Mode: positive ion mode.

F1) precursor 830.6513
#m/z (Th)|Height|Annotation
184.0723|23|C10H11NNaO+
413.3081|6|
615.5882|18|
632.6295|23|
633.5985|24|C45H77O+
645.5853|4|
650.6404|43|C42H84NO3+
667.6436|6|
668.6506|100|C42H86NO4+
772.6181|12|
795.6562|73|
812.6813|10|
813.6652|45|
Tentatively the lipid HexCer 42:3;O2 (C48H89NO8, [M+Na]+). Another ion of the same compound would help confirm this. (p = 0.60). RT 456 s.

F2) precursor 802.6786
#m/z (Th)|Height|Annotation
184.0731|14|C9H12O4+•
284.2950|2|
356.3521|2|
604.6027|4|
622.6136|51|C40H80NO3+
640.6234|92|C40H82NO4+
661.5977|5|C39H81O7+
784.6625|2|
802.6754|100|C46H92NO9+ (precursor)
Likely the lipid HexCer 40:0;O3 (C46H91NO9, [M+H]+). (p = 0.80). RT 478 s.

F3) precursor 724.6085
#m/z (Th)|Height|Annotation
164.0102|3|
250.2564|3|
252.2663|1|C17H34N+
264.2679|12|C18H34N+
266.2858|2|
278.2795|1|
279.2662|1|C19H35O+
361.2758|7|C26H35N+•
364.2574|3|C22H36O4+•
441.2291|1|
441.2620|1|
544.5421|4|C37H70NO+
544.5618|2|
546.5682|2|
561.5313|5|
562.5380|1|
562.5596|2|
583.5121|7|
601.5177|1|
681.4803|26|
722.2408|1|
724.6072|100|C43H82NO7+ (precursor)
The ion is C43H82NO7+. This scan alone may not settle the call. (p = 0.91). RT 428 s.

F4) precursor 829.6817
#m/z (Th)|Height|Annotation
184.0719|18|C5H15NO4P+
339.2913|2|
390.2761|1|
649.6340|2|
728.5600|3|C41H79NO7P+
746.6022|3|C42H85NO7P+ loss of C5H9N
770.6080|3|C44H85NO7P+ loss of C3H9N
771.6072|40|
811.6805|1|
829.6726|100|C47H94N2O7P+ (precursor)
Ion C47H94N2O7P+, likely [M+H]+ of C47H93N2O7P; structure open. (p = 0.73). RT 434 s.

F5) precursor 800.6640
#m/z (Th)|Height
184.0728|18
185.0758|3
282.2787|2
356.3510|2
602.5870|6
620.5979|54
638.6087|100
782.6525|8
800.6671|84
Losses from the precursor: C6H10O5 to 638.6087, C6H12O6 to 620.5979. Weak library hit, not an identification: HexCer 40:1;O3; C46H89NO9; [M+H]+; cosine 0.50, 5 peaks. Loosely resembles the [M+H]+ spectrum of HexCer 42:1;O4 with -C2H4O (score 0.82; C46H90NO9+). RT 453 s.

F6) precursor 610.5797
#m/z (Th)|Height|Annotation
252.2667|7|C17H34N+
264.2670|35|C18H34N+
282.2809|4|
562.5551|8|C37H72NO2+ loss of CH4O2
574.5527|26|C38H72NO2+ loss of 2 H2O
575.4949|2|
592.5659|100|C38H74NO3+ loss of H2O
610.5792|30|C38H76NO4+ (precursor)
Ion formula probably C38H76NO4+. This scan alone may not settle the call. (p = 0.52). RT 433 s.

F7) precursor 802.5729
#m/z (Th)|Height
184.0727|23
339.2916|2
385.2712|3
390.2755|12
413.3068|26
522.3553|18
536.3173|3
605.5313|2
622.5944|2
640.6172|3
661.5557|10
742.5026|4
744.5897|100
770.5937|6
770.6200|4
The ion is C47H81NO7P+. RT 431 s.

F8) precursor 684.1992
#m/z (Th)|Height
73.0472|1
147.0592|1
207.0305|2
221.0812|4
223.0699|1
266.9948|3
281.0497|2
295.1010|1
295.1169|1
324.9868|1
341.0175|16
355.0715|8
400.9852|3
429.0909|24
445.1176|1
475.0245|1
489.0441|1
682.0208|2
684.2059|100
Likely siloxane background ion. (p = 0.95). RT 486 s.

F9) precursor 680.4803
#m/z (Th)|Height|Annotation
439.2007|6|C26H32O4P+
495.2639|20|C30H40O4P+
551.3271|27|C34H48O4P+
607.3900|41|C38H56O4P+ loss of C4H11N
663.4523|100|C42H64O4P+ loss of NH3
680.4799|15|C42H67NO4P+ (precursor)
Tentatively Tris(2,4-di-tert-butylphenyl)phosphate, CC(C)(C)c1ccc(OP(=O)(Oc2ccc(C(C)(C)C)cc2C(C)(C)C)Oc2ccc(C(C)(C)C)cc2C(C)(C)C)c(C(C)(C)C)c1 (C42H63O4P, [M+NH4]+). (p = 0.61). RT 456 s.
Chance of each structure for C42H63O4P [M+NH4]+: Tris(2,4-di-tert-butylphenyl)phosphate, CC(C)(C)c1ccc(OP(=O)(Oc2ccc(C(C)(C)C)cc2C(C)(C)C)Oc2ccc(C(C)(C)C)cc2C(C)(C)C)c(C(C)(C)C)c1 (0.61) | tris(3,5-ditert-butylphenyl) phosphate, CC(C)(C)c1cc(OP(=O)(Oc2cc(C(C)(C)C)cc(C(C)(C)C)c2)Oc2cc(C(C)(C)C)cc(C(C)(C)C)c2)cc(C(C)(C)C)c1 (0.04) | none of these (0.35)

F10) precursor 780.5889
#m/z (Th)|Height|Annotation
294.3153|2|
307.2979|3|C21H39O+
364.2614|2|
389.3055|73|C25H41O3+
390.2787|2|
391.3203|3|C25H43O3+
392.2929|39|
417.3362|6|C27H45O3+
466.3283|2|
512.3147|7|C27H47NO6P+
639.5714|30|C43H75O3+
762.5805|4|C45H81NO6P+ loss of H2O
780.5903|100|C45H83NO7P+ (precursor)
Tentatively the lipid PE O-40:5 (C45H82NO7P, [M+H]+). (p = 0.52). RT 461 s.

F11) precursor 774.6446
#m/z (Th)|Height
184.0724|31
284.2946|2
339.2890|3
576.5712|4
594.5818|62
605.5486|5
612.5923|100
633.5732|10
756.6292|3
Losses from the precursor: C6H10O5 to 612.5923, C6H12O6 to 594.5818. RT 447 s.

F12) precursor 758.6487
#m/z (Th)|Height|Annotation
184.0726|16|C9H12O4+•
284.2957|4|
312.3238|2|
560.5743|2|
578.5867|54|C38H76NO2+
596.5977|100|C38H78NO3+
617.5709|2|
740.6322|4|
Likely the lipid HexCer 38:0;O2 (C44H87NO8, [M+H]+). (p = 0.85). RT 458 s.

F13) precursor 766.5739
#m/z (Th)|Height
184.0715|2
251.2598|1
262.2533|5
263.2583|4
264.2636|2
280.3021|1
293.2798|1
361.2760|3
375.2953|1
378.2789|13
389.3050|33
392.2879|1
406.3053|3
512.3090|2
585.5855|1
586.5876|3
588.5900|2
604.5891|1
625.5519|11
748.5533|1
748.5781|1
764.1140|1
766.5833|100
Losses from the precursor: C2H8NO4P to 625.5519. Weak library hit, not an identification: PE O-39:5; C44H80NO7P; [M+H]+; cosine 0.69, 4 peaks. RT 451 s.

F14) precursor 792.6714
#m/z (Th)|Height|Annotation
252.2682|2|C17H34N+
264.2678|16|C18H34N+
282.2787|2|C18H36NO+
444.3304|1|C24H46NO6+
600.6061|2|C41H78NO+
612.6069|14|C42H78NO+
614.6210|4|C42H80NO+
630.6177|7|C42H80NO2+
790.1392|2|
792.6688|100|C48H90NO7+ (precursor)
Tentatively the lipid HexCer 42:2;O2 (C48H91NO8, [M+H-H2O]+). (p = 0.60). RT 473 s.

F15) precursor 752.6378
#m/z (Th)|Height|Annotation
164.0070|2|
250.2549|1|
264.2676|13|C18H34N+
307.3008|3|
361.2722|10|C23H37O3+
364.2658|1|C18H38NO6+
389.3023|3|C25H41O3+
392.2927|7|C27H38NO+
414.2714|1|
441.2383|2|
484.2962|1|
560.5773|2|C38H74NO+
572.5736|8|C39H74NO+
574.5960|2|
589.5519|3|C39H73O3+
589.5706|1|C43H73+
590.5848|4|C39H76NO2+
611.5417|7|
629.5479|2|
709.5140|26|
750.1810|1|
752.6349|100|C45H86NO7+ (precursor)
Ion formula probably C45H86NO7+. Another ion of the same compound would help confirm this. (p = 0.89). RT 460 s.

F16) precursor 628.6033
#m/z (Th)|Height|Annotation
250.2521|1|C17H32N+
252.2691|1|C17H34N+
262.2514|15|C18H32N+
264.2675|13|C18H34N+
280.2594|1|
282.2762|2|C18H36NO+
598.5952|2|
610.5930|7|C42H76NO+ loss of H2O
626.5764|1|
628.6014|100|C42H78NO2+ (precursor)
The ion is C42H78NO2+. This scan alone may not settle the call. (p = 0.91). RT 455 s.

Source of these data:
Sample origin: Mus musculus
Material: sciatic nerve
Strain: C57BL/6
Time: 24 weeks of age
Treatment: control diet
Data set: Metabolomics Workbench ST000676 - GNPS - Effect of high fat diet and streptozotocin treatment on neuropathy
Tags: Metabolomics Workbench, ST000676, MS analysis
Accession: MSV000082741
